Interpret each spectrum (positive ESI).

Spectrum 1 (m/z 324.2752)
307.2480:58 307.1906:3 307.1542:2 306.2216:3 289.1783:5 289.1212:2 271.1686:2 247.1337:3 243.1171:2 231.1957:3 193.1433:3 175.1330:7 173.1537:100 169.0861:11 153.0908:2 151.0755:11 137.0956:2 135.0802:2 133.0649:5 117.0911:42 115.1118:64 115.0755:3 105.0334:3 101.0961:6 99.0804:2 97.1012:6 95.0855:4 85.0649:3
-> Neutral losses: NH3 to 307.2480. Small ions: 117.0911 C6H13O2+, 115.1118 C7H15O+, 101.0961 C6H13O+, 97.1012 C7H13+. Formula: undetermined. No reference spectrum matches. Observed at 9.2 min.

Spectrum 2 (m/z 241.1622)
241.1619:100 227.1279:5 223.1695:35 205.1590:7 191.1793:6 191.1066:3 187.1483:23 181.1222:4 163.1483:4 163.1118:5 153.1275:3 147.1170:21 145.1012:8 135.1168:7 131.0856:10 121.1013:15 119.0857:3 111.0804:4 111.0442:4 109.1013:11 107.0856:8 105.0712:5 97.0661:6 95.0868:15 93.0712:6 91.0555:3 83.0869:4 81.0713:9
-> Likely formula C14H24OS ([M+H]+, ion C14H25OS+). This scan alone may not settle the call. Estimated probability 0.82. Observed at 9.2 min.
Fragment ions: 107.0856 C8H11+; 109.1013 C8H13+; 111.0804 C7H11O+; 119.0857 C9H11+; 121.1013 C9H13+; 131.0856 C10H11+; 135.1168 C10H15+; 145.1012 C11H13+ loss of C3H12OS; 147.1170 C11H15+ loss of C3H10OS; 153.1275 C10H17O+ loss of C4H8S; 163.1118 C11H15O+ loss of C3H10S; 163.1483 C12H19+ loss of C2H6OS; 187.1483 C14H19+ loss of H6OS; 191.1793 C14H23+ loss of H2OS; 205.1590 C14H21O+ loss of H4S; 241.1619 C14H25OS+ (precursor)

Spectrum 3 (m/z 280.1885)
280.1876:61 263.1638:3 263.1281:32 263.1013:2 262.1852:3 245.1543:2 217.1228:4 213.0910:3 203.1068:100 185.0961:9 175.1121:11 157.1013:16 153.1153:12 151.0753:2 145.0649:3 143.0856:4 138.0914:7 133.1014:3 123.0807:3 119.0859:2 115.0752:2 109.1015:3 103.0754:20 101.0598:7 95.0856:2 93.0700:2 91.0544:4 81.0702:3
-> Ion formula C14H27NNaO3+; adduct and structure open. Another ion of the same compound would help confirm this. Observed at 9.3 min.

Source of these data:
Source given for the study: environmental samples
Mass spectrometer: Q Exactive
Study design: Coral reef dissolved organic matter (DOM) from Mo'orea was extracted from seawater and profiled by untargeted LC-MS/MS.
Setting: coral reef, Mo'orea
Material: seawater DOM (PPL extract)
Method: Q Exactive LC-MS/MS, PPL extract
Dataset: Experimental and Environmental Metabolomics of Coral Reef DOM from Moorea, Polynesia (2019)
